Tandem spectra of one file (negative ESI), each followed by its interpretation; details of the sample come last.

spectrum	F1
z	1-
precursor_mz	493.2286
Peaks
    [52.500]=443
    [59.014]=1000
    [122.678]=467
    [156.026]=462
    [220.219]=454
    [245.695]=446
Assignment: Best ion formula, uncertain: C22H37O12-. Another ion of the same compound would help confirm this. The spectrum may be mixed. Retention 13.0 min. CE 30.

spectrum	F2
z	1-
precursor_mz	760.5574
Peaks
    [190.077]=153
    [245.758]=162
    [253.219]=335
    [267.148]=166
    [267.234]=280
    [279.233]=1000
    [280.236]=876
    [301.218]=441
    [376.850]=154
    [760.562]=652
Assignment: Best ion formula, uncertain: C42H80O9P-. What was isolated is the M+1 isotope of that ion. Retention 13.0 min. CE 30.

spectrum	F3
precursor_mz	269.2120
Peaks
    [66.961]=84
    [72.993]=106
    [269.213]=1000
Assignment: Best ion formula, uncertain: C16H29O3-. Another ion of the same compound would help confirm this. Estimated probability 0.64. The spectrum may be mixed. Retention 13.2 min. CE 30.

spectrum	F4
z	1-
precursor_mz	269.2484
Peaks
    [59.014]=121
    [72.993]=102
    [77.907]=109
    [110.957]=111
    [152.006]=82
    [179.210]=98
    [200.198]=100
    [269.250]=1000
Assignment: Best ion formula, uncertain: C17H33O2-. May be an in-source fragment. The spectrum may be mixed. Retention 13.2 min. CE 30.

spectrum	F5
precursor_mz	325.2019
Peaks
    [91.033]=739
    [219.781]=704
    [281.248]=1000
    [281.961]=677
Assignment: Best ion formula, uncertain: C18H29O5-. Another ion of the same compound would help confirm this. The spectrum may be mixed. Retention 13.4 min. CE 30.

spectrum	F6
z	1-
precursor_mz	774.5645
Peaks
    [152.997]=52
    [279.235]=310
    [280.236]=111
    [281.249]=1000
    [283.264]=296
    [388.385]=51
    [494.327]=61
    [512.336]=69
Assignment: Likely formula C41H80NO7P ([M+HCOO]-, ion C42H81NO9P-). Estimated probability 0.75. Retention 13.4 min. CE 30.

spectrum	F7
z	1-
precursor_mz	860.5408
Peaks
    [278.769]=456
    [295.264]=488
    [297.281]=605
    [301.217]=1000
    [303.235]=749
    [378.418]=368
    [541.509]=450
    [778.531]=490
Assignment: Best ion formula, uncertain: C46H80NNaO10P-. Another ion of the same compound would help confirm this. Retention 13.5 min. CE 30.

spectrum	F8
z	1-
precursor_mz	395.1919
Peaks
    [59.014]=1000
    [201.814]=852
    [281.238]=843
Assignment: Best ion formula, uncertain: C17H31O10-. Another ion of the same compound would help confirm this. Some main peaks are unassigned, so the spectrum may be mixed. The spectrum may be mixed. Retention 13.5 min. CE 30.

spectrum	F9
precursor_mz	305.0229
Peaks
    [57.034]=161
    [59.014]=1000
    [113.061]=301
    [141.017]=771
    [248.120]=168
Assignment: Probably not a sample metabolite as such: salt cluster ion, C8H12O8Na3-. Estimated probability 0.97. The spectrum may be mixed. Retention 13.6 min. CE 30.

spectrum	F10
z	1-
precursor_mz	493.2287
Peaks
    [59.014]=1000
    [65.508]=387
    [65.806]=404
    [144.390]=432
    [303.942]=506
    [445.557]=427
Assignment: Ion formula C22H37O12-; adduct and structure open. Another ion of the same compound would help confirm this. Some main peaks are unassigned, so the spectrum may be mixed. The spectrum may be mixed. Retention 13.7 min. CE 30.

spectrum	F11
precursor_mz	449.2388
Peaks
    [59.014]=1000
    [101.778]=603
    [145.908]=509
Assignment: Best ion formula, uncertain: C21H37O10-. Another ion of the same compound would help confirm this. Some main peaks are unassigned, so the spectrum may be mixed. The spectrum may be mixed. Retention 14.0 min. CE 30.

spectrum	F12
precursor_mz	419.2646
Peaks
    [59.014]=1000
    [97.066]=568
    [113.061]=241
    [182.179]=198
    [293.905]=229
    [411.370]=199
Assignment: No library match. No confident formula. The spectrum may be mixed. Retention 14.1 min. CE 30.

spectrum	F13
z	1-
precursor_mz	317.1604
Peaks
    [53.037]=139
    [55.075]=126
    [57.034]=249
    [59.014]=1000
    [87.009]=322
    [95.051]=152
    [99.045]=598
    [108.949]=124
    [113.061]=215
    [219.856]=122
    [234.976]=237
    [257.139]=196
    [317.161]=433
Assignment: Fragment formulas: 99.045 C5H7O2-, 87.009 C3H3O3-, 59.014 C2H3O2-. Best ion formula, uncertain: C15H25O7-. Estimated probability 0.84. Retention 14.1 min. CE 30.

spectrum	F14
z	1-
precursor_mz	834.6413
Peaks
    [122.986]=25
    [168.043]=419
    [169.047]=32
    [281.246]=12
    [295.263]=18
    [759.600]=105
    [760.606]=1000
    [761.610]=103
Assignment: Best ion formula, uncertain: C45H90N2O9P-. What was isolated is the M+1 isotope of that ion. Retention 14.3 min. CE 30.

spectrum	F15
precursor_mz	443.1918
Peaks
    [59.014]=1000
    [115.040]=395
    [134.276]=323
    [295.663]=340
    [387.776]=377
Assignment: Ion formula C21H31O10-; adduct and structure open. Estimated probability 0.91. The spectrum may be mixed. Retention 14.4 min. CE 30.

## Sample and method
Organism or sample type: Caenorhabditis elegans
Mass spectrometer: Thermo Orbitrap ID-X Tribrid
Study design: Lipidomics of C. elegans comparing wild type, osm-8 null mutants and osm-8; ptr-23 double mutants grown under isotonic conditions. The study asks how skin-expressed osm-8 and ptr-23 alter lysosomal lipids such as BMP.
Medium: NGM plates with OP50, 51 mM NaCl
Material: whole worms (day 1 adults)
Time: day 1 adult
Method: negative mode lipidomics, C18
Genotype: osm-8(dr170) mutant
Data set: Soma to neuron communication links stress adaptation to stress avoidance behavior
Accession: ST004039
